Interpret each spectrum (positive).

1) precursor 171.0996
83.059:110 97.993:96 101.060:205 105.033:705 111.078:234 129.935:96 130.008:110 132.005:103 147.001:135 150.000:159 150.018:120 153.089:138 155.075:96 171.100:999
Mass differences fit H2O to 153.089, C2H4O2 to 111.078. Retention 1.8 min.

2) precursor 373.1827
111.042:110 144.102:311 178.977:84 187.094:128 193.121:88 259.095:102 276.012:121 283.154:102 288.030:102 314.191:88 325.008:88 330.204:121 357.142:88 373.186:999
Mass differences fit C6H12O6 to 193.121. Retention 2.3 min.

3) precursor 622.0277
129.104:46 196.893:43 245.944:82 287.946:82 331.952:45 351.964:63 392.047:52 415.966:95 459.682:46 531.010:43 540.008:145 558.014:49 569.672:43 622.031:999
Mass differences fit CH2O2 + H2O to 558.014. Retention 2.5 min.

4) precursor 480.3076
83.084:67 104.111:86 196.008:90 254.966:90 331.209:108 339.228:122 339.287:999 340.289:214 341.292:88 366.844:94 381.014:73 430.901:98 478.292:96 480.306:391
Ion formula probably C23H47NO7P+. Class: Glycerophospholipids. Confidence 0.79. Retention 4.1 min.
Peaks: 480.306 = C23H47NO7P+ precursor; 339.287 = C21H39O3+; 339.228 = C16H36O5P+; 83.084 = C6H11+

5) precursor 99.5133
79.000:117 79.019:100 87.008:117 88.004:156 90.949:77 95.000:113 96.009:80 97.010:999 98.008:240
No confident match or formula. Retention 7.6 min.

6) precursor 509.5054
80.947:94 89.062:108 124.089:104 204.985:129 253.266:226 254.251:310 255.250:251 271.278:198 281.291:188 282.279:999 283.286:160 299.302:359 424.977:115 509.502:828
Ion formula probably C32H65N2O2+. Retention 11.7 min.

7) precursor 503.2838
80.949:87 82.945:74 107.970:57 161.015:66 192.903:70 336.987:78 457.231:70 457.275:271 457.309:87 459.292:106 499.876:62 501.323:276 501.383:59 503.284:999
Mass differences fit CO2 to 459.292. Retention 12.8 min.

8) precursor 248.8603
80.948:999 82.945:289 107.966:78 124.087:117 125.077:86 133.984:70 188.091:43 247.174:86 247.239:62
Reads as inorganic or metal-containing ion. Confidence 0.80. Retention 13.7 min.

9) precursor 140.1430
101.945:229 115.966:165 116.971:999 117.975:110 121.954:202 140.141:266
Ion formula probably C9H18N+. A better scan would help confirm this. Retention 14.6 min.

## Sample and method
Acquired on: maXis
Preparation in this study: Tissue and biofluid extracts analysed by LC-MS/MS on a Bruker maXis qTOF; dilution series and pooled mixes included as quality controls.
This injection: run type: pooled QC
Title: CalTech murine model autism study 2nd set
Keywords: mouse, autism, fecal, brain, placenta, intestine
